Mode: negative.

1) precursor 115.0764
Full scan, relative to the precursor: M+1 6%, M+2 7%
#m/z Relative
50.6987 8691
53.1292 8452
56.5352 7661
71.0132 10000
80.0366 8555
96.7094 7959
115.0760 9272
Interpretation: Ion formula C6H11O2-; adduct and structure open. This scan alone may not settle the call. Much of the strong signal is not assigned to this ion. tR 5.0 min. CE 35.

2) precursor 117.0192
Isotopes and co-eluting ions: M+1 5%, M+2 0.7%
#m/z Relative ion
73.0292 10000 C3H5O2- loss of CO2
99.0084 707 C4H3O3- loss of H2O
117.0189 1100 C4H5O4- (precursor)
Interpretation: [M-H]- of C4H6O4, probably Succinic acid, O=C(O)CCC(=O)O. Confidence 0.72. tR 5.1 min. CE 35.
Possible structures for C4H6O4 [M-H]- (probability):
  Succinic acid, O=C(O)CCC(=O)O (0.72)
  not listed (0.28)

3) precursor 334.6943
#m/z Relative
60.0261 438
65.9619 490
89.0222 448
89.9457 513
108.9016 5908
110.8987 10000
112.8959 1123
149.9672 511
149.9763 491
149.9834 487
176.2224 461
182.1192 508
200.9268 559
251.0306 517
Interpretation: Reads as inorganic or metal-containing ion. Confidence 0.80. tR 5.0 min. CE 35.

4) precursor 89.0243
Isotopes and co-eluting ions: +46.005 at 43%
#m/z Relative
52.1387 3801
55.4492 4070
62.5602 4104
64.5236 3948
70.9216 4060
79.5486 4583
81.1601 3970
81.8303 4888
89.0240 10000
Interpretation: Best ion formula, uncertain: C3H5O3-. Possibly formed in the source. Much of the strong signal is not assigned to this ion. tR 5.0 min. CE 35.

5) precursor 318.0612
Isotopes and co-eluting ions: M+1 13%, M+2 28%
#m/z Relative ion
92.9276 771
94.9247 1112
108.0200 282
133.0153 1520
150.0417 10000 C5H4N5O-
282.0840 8604 C10H12N5O5- loss of HCl
283.0877 206
Interpretation: [M+Cl]- of C10H13N5O5, probably Guanosine, Nc1nc2c(ncn2C2OC(CO)C(O)C2O)c(=O)[nH]1. Class: Purine nucleosides. Confidence 0.87. tR 5.0 min. CE 35.
Possible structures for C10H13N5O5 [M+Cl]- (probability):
  Guanosine, Nc1nc2c(ncn2C2OC(CO)C(O)C2O)c(=O)[nH]1 (0.87)
  not listed (0.13)

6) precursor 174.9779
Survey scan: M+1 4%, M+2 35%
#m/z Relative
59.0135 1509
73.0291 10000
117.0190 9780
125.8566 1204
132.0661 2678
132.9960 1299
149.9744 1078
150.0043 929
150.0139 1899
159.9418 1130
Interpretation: No confident match or formula. tR 5.0 min. CE 35.

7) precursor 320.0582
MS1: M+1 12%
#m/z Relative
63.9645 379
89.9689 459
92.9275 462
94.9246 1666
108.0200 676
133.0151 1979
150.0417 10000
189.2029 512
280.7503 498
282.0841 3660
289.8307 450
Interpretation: [M+Cl]- of C10H13N5O5; a weak lead is Guanosine, Nc1nc2c(ncn2C2OC(CO)C(O)C2O)c(=O)[nH]1 or something close to it. What was isolated is the M+2 isotope of that ion. Confidence 0.57. tR 5.0 min. CE 35.

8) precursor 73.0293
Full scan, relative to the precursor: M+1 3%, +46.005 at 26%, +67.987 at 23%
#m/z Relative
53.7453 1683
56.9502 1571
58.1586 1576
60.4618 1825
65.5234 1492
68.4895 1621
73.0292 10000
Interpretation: Ion formula C3H5O2-; adduct and structure open. Possibly formed in the source. tR 5.0 min. CE 35.

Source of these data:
Sample origin: Vibrio cholerae
MS platform: Thermo Fusion Orbitrap
Material: bacterial cells
Strain: N16961 background
Method: hilic neg
Sample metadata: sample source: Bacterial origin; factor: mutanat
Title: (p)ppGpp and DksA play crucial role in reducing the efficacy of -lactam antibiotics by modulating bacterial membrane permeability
